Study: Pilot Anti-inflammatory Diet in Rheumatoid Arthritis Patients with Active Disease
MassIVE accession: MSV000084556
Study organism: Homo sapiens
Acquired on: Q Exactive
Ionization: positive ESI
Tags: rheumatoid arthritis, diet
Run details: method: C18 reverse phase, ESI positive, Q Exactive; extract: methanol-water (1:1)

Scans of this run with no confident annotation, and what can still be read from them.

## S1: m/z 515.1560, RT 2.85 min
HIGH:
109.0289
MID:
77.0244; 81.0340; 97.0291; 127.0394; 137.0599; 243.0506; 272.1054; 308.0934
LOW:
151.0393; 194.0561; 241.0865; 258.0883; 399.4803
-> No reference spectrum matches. Candidate ion formulas, none certain: C27H23N4O7+ 0.16. Low-mass fragments fit 127.0394 C6H7O3+, 109.0289 C6H5O2+, 97.0291 C5H5O2+, 81.0340 C5H5O+.

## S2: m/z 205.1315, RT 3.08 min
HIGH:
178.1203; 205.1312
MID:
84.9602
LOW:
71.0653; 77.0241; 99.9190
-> Best ion formula, uncertain: C10H18N2NaO+. A better scan would help confirm this. (p = 0.90).
Peaks:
- m/z 205.1312 C10H18N2NaO+ precursor
- m/z 178.1203 C9H17NNaO+ loss of HCN

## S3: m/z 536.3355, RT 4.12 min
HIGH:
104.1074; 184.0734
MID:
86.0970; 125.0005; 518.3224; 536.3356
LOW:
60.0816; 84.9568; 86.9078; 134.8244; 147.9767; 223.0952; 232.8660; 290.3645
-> A weak lead: LPC 18:2;O, C26H50NO8P, [M+H]+. (p = 0.95).
Peaks:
- m/z 536.3356 C26H51NO8P+ precursor
- m/z 184.0734 C5H15NO4P+
- m/z 125.0005 C2H6O4P+
- m/z 104.1074 C5H14NO+
- m/z 86.0970 C5H12N+
- m/z 60.0816 C3H10N+

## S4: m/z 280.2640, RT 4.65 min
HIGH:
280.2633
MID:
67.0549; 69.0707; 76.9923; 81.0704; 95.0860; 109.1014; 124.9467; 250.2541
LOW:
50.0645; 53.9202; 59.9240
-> A weak lead: FA 18:2 amide, C18H33NO, [M+H]+. (p = 0.53).
Peaks:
- m/z 280.2633 C18H34NO+ precursor
- m/z 250.2541 C17H32N+ loss of CH2O
- m/z 109.1014 C8H13+ loss of C10H21NO
- m/z 95.0860 C7H11+ loss of C11H23NO
- m/z 81.0704 C6H9+ loss of C12H25NO
- m/z 69.0707 C5H9+
- m/z 67.0549 C5H7+

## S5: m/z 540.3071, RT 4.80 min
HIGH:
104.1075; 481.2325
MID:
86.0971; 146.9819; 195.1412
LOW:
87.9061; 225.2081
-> Likely formula C26H48NO7P ([M+Na]+, ion C26H48NNaO7P+). Class: Glycerophospholipids. A better scan would help confirm this. (p = 0.85).
Peaks:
- m/z 481.2325 C23H39NaO7P+ loss of C3H9N
- m/z 146.9819 C2H5NaO4P+
- m/z 104.1075 C5H14NO+
- m/z 86.0971 C5H12N+

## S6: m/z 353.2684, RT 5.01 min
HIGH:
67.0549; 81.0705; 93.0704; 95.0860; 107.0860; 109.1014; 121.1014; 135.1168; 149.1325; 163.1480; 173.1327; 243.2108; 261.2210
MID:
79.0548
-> The ion is C21H37O4+. Class: Fatty Acyls. (p = 1.00).
Peaks:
- m/z 243.2108 C18H27+ loss of C3H10O4
- m/z 173.1327 C13H17+ loss of C8H20O4
- m/z 163.1480 C12H19+ loss of C9H18O4
- m/z 149.1325 C11H17+
- m/z 135.1168 C10H15+
- m/z 121.1014 C9H13+
- m/z 109.1014 C8H13+
- m/z 107.0860 C8H11+
- m/z 95.0860 C7H11+
- m/z 93.0704 C7H9+
- m/z 81.0705 C6H9+
- m/z 79.0548 C6H7+
- m/z 67.0549 C5H7+

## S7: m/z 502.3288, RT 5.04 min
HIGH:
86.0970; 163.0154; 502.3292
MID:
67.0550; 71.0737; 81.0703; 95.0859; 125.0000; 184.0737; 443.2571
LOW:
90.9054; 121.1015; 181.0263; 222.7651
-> Likely formula C26H48NO6P ([M+H]+, ion C26H49NO6P+). Class: Glycerophospholipids. (p = 0.72).
Peaks:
- m/z 502.3292 C26H49NO6P+ precursor
- m/z 443.2571 C23H40O6P+ loss of C3H9N
- m/z 184.0737 C5H15NO4P+
- m/z 181.0263 C5H10O5P+
- m/z 163.0154 C5H8O4P+
- m/z 125.0000 C2H6O4P+
- m/z 95.0859 C7H11+
- m/z 86.0970 C5H12N+
- m/z 81.0703 C6H9+
- m/z 67.0550 C5H7+

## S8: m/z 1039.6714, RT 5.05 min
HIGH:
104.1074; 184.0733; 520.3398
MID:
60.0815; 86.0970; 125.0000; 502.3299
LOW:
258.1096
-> Best ion formula, uncertain: C52H101N2O14P2+. Class: Glycerophospholipids. (p = 0.80).
Peaks:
- m/z 502.3299 C26H49NO6P+
- m/z 184.0733 C5H15NO4P+
- m/z 125.0000 C2H6O4P+
- m/z 104.1074 C5H14NO+
- m/z 86.0970 C5H12N+
- m/z 60.0815 C3H10N+

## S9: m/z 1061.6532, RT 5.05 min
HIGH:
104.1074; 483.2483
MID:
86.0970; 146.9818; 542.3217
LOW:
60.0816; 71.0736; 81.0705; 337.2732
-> Best ion formula, uncertain: C52H100N2NaO14P2+. (p = 0.62).
Peaks:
- m/z 146.9818 C2H5NaO4P+
- m/z 104.1074 C5H14NO+
- m/z 86.0970 C5H12N+

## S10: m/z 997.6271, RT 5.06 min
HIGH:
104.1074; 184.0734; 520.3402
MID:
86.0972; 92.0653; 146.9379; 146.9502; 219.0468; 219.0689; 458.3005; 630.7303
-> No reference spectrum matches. Formula: undetermined. Low-mass fragments fit 104.1074 C5H14NO+, 86.0972 C5H12N+. Possible markers: 104.1074 (choline).

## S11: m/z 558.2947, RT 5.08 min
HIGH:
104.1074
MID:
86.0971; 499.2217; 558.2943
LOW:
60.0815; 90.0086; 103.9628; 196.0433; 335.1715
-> A weak lead: LPC 18:2, C26H50NO7P, [M+K]+. (p = 0.58).
Peaks:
- m/z 558.2943 C26H50KNO7P+ precursor
- m/z 104.1074 C5H14NO+
- m/z 86.0971 C5H12N+

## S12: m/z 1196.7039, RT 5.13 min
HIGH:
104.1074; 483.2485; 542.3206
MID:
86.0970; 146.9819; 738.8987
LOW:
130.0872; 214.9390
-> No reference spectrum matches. Formula: undetermined. Low-mass fragments fit 104.1074 C5H14NO+, 86.0970 C5H12N+. Possible markers: 104.1074 (choline).

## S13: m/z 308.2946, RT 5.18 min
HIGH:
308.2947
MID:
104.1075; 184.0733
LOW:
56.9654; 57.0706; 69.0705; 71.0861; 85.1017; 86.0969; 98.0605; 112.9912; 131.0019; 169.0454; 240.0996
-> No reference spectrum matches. Formula: undetermined. Low-mass fragments fit 104.1075 C5H14NO+, 98.0605 C5H8NO+, 86.0969 C5H12N+, 85.1017 C6H13+, 71.0861 C5H11+, 69.0705 C5H9+, 57.0706 C4H9+. Possible markers: 104.1075 (choline).

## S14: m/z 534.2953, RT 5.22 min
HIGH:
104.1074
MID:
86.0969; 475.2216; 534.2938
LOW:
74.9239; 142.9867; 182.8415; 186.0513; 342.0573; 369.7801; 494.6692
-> Likely the lipid LPC 16:0 (C24H50NO7P, [M+K]+). (p = 0.81).
Peaks:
- m/z 534.2938 C24H50KNO7P+ precursor
- m/z 104.1074 C5H14NO+
- m/z 86.0969 C5H12N+

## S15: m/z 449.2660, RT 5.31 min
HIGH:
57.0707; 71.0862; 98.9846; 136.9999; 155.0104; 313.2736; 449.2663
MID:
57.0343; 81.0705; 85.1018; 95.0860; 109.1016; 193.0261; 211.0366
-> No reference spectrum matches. Formula: undetermined. Low-mass fragments fit 109.1016 C8H13+, 95.0860 C7H11+, 85.1018 C6H13+, 81.0705 C6H9+, 71.0862 C5H11+, 57.0707 C4H9+, 57.0343 C3H5O+.

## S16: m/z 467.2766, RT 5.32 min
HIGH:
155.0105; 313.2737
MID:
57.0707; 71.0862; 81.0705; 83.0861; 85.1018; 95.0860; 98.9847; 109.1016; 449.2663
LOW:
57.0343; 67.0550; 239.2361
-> Best ion formula, uncertain: C22H44O8P+. (p = 0.68).
Peaks:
- m/z 449.2663 C22H42O7P+ loss of H2O
- m/z 313.2737 C19H37O3+ loss of C3H7O5P
- m/z 155.0105 C3H8O5P+
- m/z 109.1016 C8H13+
- m/z 98.9847 H4O4P+
- m/z 95.0860 C7H11+
- m/z 85.1018 C6H13+
- m/z 83.0861 C6H11+
- m/z 81.0705 C6H9+
- m/z 71.0862 C5H11+
- m/z 67.0550 C5H7+
- m/z 57.0707 C4H9+
- m/z 57.0343 C3H5O+

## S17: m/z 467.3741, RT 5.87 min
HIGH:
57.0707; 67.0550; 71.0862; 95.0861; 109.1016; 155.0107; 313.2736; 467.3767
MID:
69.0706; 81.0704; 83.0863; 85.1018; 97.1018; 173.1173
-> Best ion formula, uncertain: C28H51O5+. (p = 0.81).
Peaks:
- m/z 467.3767 C28H51O5+ precursor
- m/z 313.2736 C19H37O3+ loss of C9H14O2
- m/z 173.1173 C9H17O3+
- m/z 109.1016 C8H13+
- m/z 97.1018 C7H13+
- m/z 95.0861 C7H11+
- m/z 85.1018 C6H13+
- m/z 83.0863 C6H11+
- m/z 81.0704 C6H9+
- m/z 71.0862 C5H11+
- m/z 69.0706 C5H9+
- m/z 67.0550 C5H7+
- m/z 57.0707 C4H9+

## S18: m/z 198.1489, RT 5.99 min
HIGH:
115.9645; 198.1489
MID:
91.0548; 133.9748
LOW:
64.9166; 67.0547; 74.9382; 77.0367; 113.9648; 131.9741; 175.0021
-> Best ion formula, uncertain: C11H20NO2+. This ion alone may not settle the call.

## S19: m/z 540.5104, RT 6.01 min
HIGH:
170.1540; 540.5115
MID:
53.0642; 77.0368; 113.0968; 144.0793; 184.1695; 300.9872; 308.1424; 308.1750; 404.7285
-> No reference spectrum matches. Candidate ion formulas, none certain: C32H66N3O3+ 0.11. Low-mass fragments fit 113.0968 C7H13O+.

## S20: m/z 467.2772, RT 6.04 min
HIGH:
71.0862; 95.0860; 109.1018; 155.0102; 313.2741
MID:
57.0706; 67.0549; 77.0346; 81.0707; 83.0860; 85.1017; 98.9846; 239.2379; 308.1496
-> Best ion formula, uncertain: C22H44O8P+. (p = 0.68).
Peaks:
- m/z 313.2741 C19H37O3+ loss of C3H7O5P
- m/z 239.2379 C16H31O+
- m/z 155.0102 C3H8O5P+
- m/z 109.1018 C8H13+
- m/z 98.9846 H4O4P+
- m/z 95.0860 C7H11+
- m/z 85.1017 C6H13+
- m/z 83.0860 C6H11+
- m/z 81.0707 C6H9+
- m/z 71.0862 C5H11+
- m/z 67.0549 C5H7+
- m/z 57.0706 C4H9+

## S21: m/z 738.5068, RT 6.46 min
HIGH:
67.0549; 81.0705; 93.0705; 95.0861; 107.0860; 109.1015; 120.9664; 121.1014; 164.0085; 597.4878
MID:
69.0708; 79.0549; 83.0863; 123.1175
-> Best ion formula, uncertain: C41H73NO8P+. (p = 0.67).
Peaks:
- m/z 123.1175 C9H15+
- m/z 121.1014 C9H13+
- m/z 109.1015 C8H13+
- m/z 107.0860 C8H11+
- m/z 95.0861 C7H11+
- m/z 93.0705 C7H9+
- m/z 83.0863 C6H11+
- m/z 81.0705 C6H9+
- m/z 79.0549 C6H7+
- m/z 69.0708 C5H9+
- m/z 67.0549 C5H7+

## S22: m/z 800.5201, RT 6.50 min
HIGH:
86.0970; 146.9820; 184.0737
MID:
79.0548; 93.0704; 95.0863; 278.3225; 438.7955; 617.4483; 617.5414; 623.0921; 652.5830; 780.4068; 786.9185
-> Likely the lipid PC 36:6 (C44H76NO8P, [M+Na]+). (p = 0.75).
Peaks:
- m/z 146.9820 C2H5NaO4P+
- m/z 95.0863 C7H11+
- m/z 93.0704 C7H9+
- m/z 86.0970 C5H12N+
- m/z 79.0548 C6H7+

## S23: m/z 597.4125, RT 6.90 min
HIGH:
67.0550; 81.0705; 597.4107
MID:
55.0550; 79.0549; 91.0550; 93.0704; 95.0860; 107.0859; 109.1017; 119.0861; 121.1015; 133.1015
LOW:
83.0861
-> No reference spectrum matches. Candidate ion formulas, none certain: C30H62O9P+ 0.56; C35H58NaO6+ 0.16; C37H57O6+ 0.08. Top candidate: [M+H]+ of C30H61O9P. If C30H62O9P+: peaks explained: 133.1015 C10H13+, 121.1015 C9H13+, 119.0861 C9H11+, 109.1017 C8H13+, 107.0859 C8H11+, 95.0860 C7H11+, 93.0704 C7H9+, 91.0550 C7H7+, 83.0861 C6H11+, 81.0705 C6H9+, 79.0549 C6H7+, 67.0550 C5H7+, 55.0550 C4H7+.

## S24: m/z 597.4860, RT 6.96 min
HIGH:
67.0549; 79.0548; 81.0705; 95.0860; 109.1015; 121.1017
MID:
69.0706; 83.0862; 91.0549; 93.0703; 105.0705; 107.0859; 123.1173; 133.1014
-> Best ion formula, uncertain: C39H65O4+.
Peaks:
- m/z 133.1014 C10H13+
- m/z 123.1173 C9H15+
- m/z 121.1017 C9H13+
- m/z 109.1015 C8H13+
- m/z 107.0859 C8H11+
- m/z 105.0705 C8H9+
- m/z 95.0860 C7H11+
- m/z 93.0703 C7H9+
- m/z 91.0549 C7H7+
- m/z 83.0862 C6H11+
- m/z 81.0705 C6H9+
- m/z 79.0548 C6H7+
- m/z 69.0706 C5H9+
- m/z 67.0549 C5H7+

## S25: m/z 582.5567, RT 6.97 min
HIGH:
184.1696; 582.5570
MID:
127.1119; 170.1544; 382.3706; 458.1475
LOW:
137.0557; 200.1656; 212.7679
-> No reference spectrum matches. Candidate ion formulas, none certain: C35H72N3O3+ 0.28. Low-mass fragments fit 170.1544 C10H20NO+, 127.1119 C8H15O+.

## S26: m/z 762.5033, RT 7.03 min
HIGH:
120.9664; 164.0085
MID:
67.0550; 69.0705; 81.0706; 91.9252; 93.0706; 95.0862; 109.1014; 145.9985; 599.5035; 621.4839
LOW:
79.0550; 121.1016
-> The ion is C41H74NNaO8P+. Class: Glycerophospholipids. (p = 0.92).
Peaks:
- m/z 164.0085 C2H8NNaO4P+
- m/z 145.9985 C2H6NNaO3P+
- m/z 121.1016 C9H13+
- m/z 109.1014 C8H13+
- m/z 95.0862 C7H11+
- m/z 93.0706 C7H9+
- m/z 81.0706 C6H9+
- m/z 79.0550 C6H7+
- m/z 69.0705 C5H9+
- m/z 67.0550 C5H7+

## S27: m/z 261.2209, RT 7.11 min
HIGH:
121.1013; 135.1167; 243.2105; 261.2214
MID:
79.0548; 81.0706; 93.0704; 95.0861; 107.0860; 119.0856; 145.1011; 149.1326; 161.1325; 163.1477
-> The ion is C18H29O+. (p = 1.00).
Peaks:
- m/z 261.2214 C18H29O+ precursor
- m/z 163.1477 C12H19+ loss of C6H10O
- m/z 161.1325 C12H17+ loss of C6H12O
- m/z 149.1326 C11H17+ loss of C7H12O
- m/z 145.1011 C11H13+ loss of C7H16O
- m/z 135.1167 C10H15+ loss of C8H14O
- m/z 121.1013 C9H13+ loss of C9H16O
- m/z 119.0856 C9H11+ loss of C9H18O
- m/z 107.0860 C8H11+ loss of C10H18O
- m/z 95.0861 C7H11+ loss of C11H18O
- m/z 93.0704 C7H9+ loss of C11H20O
- m/z 81.0706 C6H9+ loss of C12H20O
- m/z 79.0548 C6H7+ loss of C12H22O

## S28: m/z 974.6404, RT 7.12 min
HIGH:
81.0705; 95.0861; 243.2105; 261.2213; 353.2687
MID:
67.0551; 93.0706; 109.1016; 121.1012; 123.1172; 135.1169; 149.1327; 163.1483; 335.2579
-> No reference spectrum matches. Formula: undetermined. Low-mass fragments fit 163.1483 C12H19+, 149.1327 C11H17+, 135.1169 C10H15+, 123.1172 C9H15+, 121.1012 C9H13+, 109.1016 C8H13+, 95.0861 C7H11+, 93.0706 C7H9+, 81.0705 C6H9+.

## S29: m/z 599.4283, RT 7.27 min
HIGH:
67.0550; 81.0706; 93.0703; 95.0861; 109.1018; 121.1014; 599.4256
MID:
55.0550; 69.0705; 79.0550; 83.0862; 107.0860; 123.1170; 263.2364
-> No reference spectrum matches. Candidate ion formulas, none certain: C37H59O6+ 0.14. Low-mass fragments fit 123.1170 C9H15+, 121.1014 C9H13+, 109.1018 C8H13+, 107.0860 C8H11+, 95.0861 C7H11+, 93.0703 C7H9+, 83.0862 C6H11+, 81.0706 C6H9+, 79.0550 C6H7+, 69.0705 C5H9+, 67.0550 C5H7+.
